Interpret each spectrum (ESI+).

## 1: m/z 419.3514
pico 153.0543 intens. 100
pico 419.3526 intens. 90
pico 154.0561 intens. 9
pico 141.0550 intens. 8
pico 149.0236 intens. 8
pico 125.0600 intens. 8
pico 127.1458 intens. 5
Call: Small ions: 153.0543 C8H9O3+, 125.0600 C7H9O2+. Retention time: 735 s.

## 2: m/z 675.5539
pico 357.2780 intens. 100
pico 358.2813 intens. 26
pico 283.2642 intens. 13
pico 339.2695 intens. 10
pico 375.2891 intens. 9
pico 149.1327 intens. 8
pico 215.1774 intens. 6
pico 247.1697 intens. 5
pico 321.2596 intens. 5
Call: Likely formula C42H74O6 ([M+H]+, ion C42H75O6+). This scan alone may not settle the call. Retention time: 735 s.
Fragment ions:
149.1327 C11H17+
357.2780 C24H37O2+
375.2891 C24H39O3+
Structure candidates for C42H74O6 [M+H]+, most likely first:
CCCCCCC(O)CCCCCCCCCCC(=O)OC1CCC2(C)C(CCC3C2CC(O)C2(C)C(C(C)CCC(=O)O)CCC32)C1 (in silico), p=0.06
CCCCCCC(O)CCCCCCCCCCC(=O)OC1CCC2(C)C(C1)CC(O)C1C2CCC2(C)C(C(C)CCC(=O)O)CCC12 (in silico), p=0.04
other, p=0.90

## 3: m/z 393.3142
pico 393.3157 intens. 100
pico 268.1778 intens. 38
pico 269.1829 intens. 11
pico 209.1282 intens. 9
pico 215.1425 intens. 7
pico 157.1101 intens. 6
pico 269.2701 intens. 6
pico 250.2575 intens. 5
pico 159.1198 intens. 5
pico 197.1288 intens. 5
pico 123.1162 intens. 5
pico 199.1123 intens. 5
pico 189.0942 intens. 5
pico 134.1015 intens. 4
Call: Likely formula C28H40O ([M+H]+, ion C28H41O+). Retention time: 736 s.

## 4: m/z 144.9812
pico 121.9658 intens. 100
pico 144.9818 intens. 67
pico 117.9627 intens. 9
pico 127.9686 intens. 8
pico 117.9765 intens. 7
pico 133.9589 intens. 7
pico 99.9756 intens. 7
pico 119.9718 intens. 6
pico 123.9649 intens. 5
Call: Reads as inorganic or metal-containing ion. Retention time: 737 s.

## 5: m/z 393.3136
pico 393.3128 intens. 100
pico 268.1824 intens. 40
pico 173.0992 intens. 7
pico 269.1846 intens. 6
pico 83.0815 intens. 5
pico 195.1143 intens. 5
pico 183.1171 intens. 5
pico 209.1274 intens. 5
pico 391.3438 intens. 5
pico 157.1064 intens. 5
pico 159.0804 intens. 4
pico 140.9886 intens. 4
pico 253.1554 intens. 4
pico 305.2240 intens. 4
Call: Best ion formula, uncertain: C28H41O+. This scan alone may not settle the call. Retention time: 738 s.
Fragment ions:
159.0804 C11H11O+
183.1171 C14H15+
268.1824 C19H24O+•
305.2240 C23H29+ (loss of C5H12O)
393.3128 C28H41O+ precursor

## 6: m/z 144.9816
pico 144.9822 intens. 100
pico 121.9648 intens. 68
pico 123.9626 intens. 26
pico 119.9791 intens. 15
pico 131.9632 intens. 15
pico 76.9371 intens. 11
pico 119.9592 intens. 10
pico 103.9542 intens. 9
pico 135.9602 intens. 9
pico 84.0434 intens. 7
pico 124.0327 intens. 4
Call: Ion formula C2H7ClO3P+; adduct and structure open. This scan alone may not settle the call. Much of the strong signal is not assigned to this ion. Retention time: 738 s.

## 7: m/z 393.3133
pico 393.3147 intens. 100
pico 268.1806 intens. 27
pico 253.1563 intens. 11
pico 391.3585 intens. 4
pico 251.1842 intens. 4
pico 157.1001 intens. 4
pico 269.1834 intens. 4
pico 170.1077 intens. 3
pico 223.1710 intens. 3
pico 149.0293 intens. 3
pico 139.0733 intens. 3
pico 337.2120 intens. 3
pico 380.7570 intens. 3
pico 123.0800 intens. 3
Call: Best ion formula, uncertain: C28H41O+. This scan alone may not settle the call. Retention time: 738 s.
Fragment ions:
123.0800 C8H11O+
157.1001 C12H13+
170.1077 C13H14+•
268.1806 C19H24O+•
393.3147 C28H41O+ precursor

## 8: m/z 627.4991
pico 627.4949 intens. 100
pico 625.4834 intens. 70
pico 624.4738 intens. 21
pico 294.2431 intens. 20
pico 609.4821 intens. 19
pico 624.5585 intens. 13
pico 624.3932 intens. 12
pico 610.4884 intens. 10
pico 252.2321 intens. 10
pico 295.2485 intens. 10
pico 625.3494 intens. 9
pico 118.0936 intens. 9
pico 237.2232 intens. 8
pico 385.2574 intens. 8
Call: Best ion formula, uncertain: C40H67O5+. Retention time: 740 s.

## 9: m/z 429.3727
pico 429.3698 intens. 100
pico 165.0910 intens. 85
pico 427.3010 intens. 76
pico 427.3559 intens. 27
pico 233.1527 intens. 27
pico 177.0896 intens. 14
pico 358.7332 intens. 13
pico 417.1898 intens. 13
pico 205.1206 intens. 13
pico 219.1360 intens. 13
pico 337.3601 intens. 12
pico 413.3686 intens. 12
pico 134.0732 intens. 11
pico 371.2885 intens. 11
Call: Best ion formula, uncertain: C29H49O2+. Retention time: 741 s.

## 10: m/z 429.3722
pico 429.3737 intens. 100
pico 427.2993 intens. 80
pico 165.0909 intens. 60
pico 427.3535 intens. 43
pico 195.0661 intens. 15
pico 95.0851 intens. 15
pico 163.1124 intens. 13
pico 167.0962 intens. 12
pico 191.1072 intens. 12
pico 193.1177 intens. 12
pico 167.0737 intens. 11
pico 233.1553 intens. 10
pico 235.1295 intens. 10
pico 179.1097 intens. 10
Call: Small ions: 165.0909 C10H13O2+, 95.0851 C7H11+. Retention time: 742 s.

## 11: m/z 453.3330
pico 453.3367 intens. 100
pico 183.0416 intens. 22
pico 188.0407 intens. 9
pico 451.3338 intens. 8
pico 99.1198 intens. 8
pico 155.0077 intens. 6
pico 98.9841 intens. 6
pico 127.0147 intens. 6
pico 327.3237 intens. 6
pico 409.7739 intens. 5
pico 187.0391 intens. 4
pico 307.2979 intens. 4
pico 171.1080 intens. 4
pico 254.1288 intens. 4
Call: No confident match or formula. Retention time: 744 s.

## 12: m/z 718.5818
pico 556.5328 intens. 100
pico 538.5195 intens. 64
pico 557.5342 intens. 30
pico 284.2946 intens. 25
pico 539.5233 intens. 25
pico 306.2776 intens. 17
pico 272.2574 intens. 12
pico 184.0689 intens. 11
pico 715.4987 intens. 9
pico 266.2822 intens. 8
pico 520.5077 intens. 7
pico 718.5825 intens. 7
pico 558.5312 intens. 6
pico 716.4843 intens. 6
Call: Ion formula C40H80NO9+; adduct and structure open. Retention time: 746 s.
Fragment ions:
266.2822 C18H36N+
272.2574 C16H34NO2+
284.2946 C18H38NO+
306.2776 C20H36NO+
520.5077 C34H66NO2+ (loss of C6H14O7)
538.5195 C34H68NO3+ (loss of C6H12O6)
718.5825 C40H80NO9+ precursor

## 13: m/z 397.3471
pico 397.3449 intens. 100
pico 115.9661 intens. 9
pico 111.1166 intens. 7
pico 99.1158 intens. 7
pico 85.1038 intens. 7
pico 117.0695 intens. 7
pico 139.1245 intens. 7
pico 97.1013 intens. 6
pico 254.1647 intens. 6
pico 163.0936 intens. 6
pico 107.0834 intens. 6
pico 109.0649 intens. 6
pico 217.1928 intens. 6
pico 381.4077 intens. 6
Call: Best ion formula, uncertain: C28H45O+. This scan alone may not settle the call. Retention time: 746 s.

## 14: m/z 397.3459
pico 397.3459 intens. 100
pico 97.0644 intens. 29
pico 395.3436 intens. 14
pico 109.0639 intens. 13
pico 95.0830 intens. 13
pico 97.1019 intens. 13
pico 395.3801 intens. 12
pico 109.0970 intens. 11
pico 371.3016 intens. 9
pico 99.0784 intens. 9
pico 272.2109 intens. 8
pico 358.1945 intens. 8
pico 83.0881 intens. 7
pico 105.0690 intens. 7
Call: Best ion formula, uncertain: C28H45O+. Retention time: 748 s.

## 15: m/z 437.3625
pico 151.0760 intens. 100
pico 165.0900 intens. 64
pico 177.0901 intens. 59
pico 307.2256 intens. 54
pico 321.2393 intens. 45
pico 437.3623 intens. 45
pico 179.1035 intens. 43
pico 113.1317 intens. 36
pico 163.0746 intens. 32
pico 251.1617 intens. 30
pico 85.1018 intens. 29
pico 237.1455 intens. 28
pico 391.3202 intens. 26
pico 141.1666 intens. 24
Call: Best ion formula, uncertain: C27H49O4+. This scan alone may not settle the call. Retention time: 749 s.

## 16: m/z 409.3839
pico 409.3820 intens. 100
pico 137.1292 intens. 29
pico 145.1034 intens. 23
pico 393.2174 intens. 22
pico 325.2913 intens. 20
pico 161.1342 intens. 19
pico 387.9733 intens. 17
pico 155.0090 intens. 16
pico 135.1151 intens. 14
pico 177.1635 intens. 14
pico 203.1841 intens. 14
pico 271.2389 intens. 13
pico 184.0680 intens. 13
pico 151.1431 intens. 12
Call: Best ion formula, uncertain: C30H49+. This scan alone may not settle the call. Much of the strong signal is not assigned to this ion. Retention time: 749 s.

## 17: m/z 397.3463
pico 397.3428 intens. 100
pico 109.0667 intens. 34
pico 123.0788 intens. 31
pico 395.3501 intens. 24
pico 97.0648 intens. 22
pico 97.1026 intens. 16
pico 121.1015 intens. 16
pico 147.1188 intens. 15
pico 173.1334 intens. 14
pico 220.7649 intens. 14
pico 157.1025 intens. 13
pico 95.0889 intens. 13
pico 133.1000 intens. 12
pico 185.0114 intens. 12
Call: Best ion formula, uncertain: C28H45O+. Retention time: 750 s.

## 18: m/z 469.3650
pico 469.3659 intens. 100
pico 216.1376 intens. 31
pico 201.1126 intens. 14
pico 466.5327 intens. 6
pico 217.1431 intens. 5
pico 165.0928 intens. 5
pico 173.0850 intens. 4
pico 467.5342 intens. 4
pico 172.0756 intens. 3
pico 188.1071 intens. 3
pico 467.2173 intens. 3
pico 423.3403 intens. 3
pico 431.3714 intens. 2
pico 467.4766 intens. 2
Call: Best ion formula, uncertain: C29H50NaO3+. This ion alone may not settle the call. Retention time: 752 s.

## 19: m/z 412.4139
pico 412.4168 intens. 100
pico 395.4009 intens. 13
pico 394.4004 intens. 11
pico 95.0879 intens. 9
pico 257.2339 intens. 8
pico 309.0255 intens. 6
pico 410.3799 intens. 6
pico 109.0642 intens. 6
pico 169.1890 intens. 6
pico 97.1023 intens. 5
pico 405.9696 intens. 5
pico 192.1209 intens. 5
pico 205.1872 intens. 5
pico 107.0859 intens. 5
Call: Small ions: 107.0859 C8H11+. Retention time: 754 s.

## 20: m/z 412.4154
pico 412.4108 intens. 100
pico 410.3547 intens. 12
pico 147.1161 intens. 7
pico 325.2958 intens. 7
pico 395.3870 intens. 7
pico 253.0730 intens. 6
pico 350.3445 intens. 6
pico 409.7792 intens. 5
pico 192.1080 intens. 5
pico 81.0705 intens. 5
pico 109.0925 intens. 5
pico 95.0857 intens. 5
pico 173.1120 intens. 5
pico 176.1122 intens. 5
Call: Losses from the precursor: NH3 to 395.3870. Small ions: 147.1161 C11H15+, 95.0857 C7H11+. Retention time: 755 s.

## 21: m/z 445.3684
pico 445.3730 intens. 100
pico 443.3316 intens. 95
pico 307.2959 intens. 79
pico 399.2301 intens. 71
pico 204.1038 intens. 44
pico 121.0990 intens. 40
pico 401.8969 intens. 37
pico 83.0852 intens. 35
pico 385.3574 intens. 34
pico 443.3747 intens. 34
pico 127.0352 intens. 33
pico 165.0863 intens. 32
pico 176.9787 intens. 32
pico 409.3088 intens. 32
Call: Best ion formula, uncertain: C29H49O3+. This scan alone may not settle the call. Retention time: 755 s.

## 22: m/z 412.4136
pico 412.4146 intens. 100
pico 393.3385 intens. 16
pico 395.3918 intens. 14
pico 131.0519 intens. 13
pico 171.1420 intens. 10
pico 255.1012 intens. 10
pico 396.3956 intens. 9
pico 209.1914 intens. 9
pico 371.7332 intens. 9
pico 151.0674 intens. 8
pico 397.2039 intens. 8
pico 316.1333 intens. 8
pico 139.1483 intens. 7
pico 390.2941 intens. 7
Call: Best ion formula, uncertain: C26H54NO2+. Retention time: 755 s.

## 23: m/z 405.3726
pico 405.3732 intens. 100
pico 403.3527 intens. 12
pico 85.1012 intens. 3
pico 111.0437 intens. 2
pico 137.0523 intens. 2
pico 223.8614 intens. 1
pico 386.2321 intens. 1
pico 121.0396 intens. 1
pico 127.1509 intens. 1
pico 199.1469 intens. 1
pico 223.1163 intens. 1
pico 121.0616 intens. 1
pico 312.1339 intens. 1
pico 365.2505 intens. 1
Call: Best ion formula, uncertain: C27H49O2+. This scan alone may not settle the call. Retention time: 756 s.

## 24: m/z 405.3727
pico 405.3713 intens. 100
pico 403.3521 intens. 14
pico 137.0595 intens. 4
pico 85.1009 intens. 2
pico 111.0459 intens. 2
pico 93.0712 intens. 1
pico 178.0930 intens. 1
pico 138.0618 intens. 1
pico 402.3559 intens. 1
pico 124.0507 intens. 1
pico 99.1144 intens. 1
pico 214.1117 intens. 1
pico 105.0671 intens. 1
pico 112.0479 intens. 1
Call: Best ion formula, uncertain: C27H49O2+. This scan alone may not settle the call. Retention time: 757 s.

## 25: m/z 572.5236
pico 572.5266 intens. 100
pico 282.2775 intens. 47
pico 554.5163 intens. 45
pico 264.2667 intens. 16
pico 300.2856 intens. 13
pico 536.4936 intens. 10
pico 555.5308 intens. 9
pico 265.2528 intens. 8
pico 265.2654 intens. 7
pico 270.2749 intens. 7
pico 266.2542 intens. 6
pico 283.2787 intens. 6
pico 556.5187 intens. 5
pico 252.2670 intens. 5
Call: Not annotated. Retention time: 758 s.

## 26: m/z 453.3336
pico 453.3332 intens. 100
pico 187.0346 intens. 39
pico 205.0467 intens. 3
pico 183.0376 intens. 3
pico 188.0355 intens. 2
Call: Best ion formula, uncertain: C28H46NaO3+. This ion alone may not settle the call. Retention time: 761 s.

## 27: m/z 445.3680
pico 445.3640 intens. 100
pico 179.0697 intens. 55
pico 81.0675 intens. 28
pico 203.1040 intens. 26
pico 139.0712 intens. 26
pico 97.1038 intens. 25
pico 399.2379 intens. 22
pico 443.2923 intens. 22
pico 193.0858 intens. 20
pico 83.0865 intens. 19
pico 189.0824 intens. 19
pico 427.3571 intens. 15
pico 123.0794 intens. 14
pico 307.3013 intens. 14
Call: Best ion formula, uncertain: C29H49O3+. Retention time: 761 s.

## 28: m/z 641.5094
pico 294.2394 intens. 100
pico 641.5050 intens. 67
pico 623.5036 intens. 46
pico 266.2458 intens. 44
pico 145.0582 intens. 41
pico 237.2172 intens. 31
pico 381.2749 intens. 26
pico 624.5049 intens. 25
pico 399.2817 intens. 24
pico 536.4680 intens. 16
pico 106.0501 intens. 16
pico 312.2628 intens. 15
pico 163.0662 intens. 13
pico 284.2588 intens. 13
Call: Best ion formula, uncertain: C36H69N2O7+. This spectrum alone may not be enough to confirm it. Retention time: 761 s.

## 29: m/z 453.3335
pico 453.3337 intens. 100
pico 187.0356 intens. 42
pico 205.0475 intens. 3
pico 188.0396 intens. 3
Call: Best ion formula, uncertain: C28H46NaO3+. Retention time: 763 s.
Fragment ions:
187.0356 C9H8NaO3+
453.3337 C28H46NaO3+ precursor
Structure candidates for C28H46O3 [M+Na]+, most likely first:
Cc1c(O)cc2c(c1C=O)OC(C)(CCCC(C)CCCC(C)CCCC(C)C)CC2, p=0.11
Cc1cc(O)c(C=O)c2c1OC(C)(CCCC(C)CCCC(C)CCCC(C)C)CC2, p=0.10
CC(=O)c1c(O)ccc2c1OC(C)(CCCC(C)CCCC(C)CCCC(C)C)CC2, p=0.06
CC(=O)c1cc2c(cc1O)OC(C)(CCCC(C)CCCC(C)CCCC(C)C)CC2, p=0.04
other, p=0.69

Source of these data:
Organism or sample type: Mus musculus
MS platform: Bruker impact HD (Q-TOF)
Preparation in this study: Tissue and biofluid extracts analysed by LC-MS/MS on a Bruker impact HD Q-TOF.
Material: feces
Treatment: saline (vehicle control)
Time: embryonic day 17.5
Project: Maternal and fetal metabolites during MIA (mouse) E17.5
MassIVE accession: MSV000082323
